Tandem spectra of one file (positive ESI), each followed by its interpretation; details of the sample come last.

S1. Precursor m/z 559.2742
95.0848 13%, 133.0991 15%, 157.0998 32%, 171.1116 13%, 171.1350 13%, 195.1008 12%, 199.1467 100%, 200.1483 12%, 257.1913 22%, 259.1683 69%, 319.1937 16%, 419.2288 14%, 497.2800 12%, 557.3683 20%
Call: By mass alone: 95.0848 C7H11+. Eluted at 5.2 min.

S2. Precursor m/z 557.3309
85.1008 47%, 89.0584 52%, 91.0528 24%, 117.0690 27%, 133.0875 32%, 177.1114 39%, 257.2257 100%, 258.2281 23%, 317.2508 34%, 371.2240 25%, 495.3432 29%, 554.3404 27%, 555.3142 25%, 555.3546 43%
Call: By mass alone: 117.0690 C9H9+, 85.1008 C6H13+. Eluted at 6.5 min.

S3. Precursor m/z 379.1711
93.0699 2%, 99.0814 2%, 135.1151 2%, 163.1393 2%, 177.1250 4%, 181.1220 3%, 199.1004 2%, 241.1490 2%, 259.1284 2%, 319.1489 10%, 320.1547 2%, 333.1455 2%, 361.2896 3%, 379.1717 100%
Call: The ion is C18H28NaO7+. A better scan would help confirm this. Eluted at 4.5 min.

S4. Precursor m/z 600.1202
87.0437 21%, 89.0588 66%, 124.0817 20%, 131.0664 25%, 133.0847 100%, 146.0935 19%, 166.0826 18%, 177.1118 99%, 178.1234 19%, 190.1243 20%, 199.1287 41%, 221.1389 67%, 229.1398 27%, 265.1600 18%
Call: By mass alone: 89.0588 C4H9O2+, 87.0437 C4H7O2+. Commonly read as 89.0588 (polyethylene glycol unit), though other structures fit. Eluted at 4.1 min.

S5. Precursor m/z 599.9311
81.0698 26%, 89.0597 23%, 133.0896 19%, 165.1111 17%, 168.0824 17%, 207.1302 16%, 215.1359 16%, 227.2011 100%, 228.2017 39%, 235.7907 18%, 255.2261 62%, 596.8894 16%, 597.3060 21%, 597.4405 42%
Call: By mass alone: 89.0597 C4H9O2+, 81.0698 C6H9+. Commonly read as 89.0597 (polyethylene glycol unit), though other structures fit. Eluted at 9.0 min.

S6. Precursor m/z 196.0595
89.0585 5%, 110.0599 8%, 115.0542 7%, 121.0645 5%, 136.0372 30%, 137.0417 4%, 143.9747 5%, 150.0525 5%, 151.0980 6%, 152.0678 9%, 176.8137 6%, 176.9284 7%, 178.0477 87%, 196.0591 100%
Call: The ion is C9H10NO4+. A better scan would help confirm this. Eluted at 2.0 min.

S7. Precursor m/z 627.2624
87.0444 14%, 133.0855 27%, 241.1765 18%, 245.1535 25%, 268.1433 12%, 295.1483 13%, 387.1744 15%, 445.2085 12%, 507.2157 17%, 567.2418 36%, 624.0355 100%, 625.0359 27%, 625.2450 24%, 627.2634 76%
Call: Losses from the precursor: C2H4O2 to 567.2418. By mass alone: 87.0444 C4H7O2+. Eluted at 4.7 min.

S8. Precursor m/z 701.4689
89.0590 5% C4H9O2+ from *CCOCCO, 133.0847 8% C6H13O3+ from *CCOCCOCCO, 177.1121 5%, 199.1683 100% C12H23O2+ from *CCOC(=O)CCCCCCCCC, 200.1713 13%, 221.1367 3%, 331.2464 4%, 701.4703 14% C34H69O14+ precursor
Call: Likely CCCCCCCCCC(=O)OCCOCCOCCOCCOCCOCCOCCOCCOCCOCCOCCOCCO (C34H68O14, [M+H]+). Likely class: Fatty Acyls. Eluted at 5.6 min.
Chance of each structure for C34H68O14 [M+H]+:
CCCCCCCCCC(=O)OCCOCCOCCOCCOCCOCCOCCOCCOCCOCCOCCOCCO 75%
something else 25%

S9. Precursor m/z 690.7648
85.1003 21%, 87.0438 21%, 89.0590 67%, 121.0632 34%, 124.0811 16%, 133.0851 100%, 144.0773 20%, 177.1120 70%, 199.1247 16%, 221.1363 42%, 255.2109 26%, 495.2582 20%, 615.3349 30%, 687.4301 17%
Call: By mass alone: 89.0590 C4H9O2+, 87.0438 C4H7O2+, 85.1003 C6H13+. Commonly read as 89.0590 (polyethylene glycol unit), though other structures fit. Eluted at 6.1 min.

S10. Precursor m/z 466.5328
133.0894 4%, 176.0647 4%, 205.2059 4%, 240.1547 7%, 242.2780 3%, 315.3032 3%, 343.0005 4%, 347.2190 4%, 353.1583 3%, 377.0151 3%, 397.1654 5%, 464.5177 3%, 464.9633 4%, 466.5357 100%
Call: Ion formula probably C32H68N+. A better scan would help confirm this. Eluted at 10.5 min.

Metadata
Organism or sample type: Homo sapiens
Instrument: maXis
Study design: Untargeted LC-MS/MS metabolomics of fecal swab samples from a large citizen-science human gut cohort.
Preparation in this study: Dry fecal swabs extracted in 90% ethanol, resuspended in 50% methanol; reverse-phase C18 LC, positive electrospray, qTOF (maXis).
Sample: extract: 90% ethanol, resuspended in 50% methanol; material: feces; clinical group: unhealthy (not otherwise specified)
Dataset: AmericanGut3K dataset
Tags: Fecal
Repository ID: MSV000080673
